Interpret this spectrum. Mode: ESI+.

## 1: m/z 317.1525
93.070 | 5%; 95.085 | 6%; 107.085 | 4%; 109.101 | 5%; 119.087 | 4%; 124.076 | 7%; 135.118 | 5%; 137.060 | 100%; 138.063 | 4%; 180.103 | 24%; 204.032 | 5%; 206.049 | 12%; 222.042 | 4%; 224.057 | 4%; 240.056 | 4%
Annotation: By mass alone: 135.118 C10H15+. Tentative formulas, best first: C14H25N2O4S+ (82% of fragment height). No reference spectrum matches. It comes off at 5.5 min.

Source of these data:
Organism: Mus musculus
Instrument: maXis
Preparation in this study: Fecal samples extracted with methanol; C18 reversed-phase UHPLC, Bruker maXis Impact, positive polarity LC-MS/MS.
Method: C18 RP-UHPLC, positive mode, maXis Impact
Material: feces
Extract: methanol
Study: SEED Mouse Fecal
Tags: mouse, fecal, SEED
Accession: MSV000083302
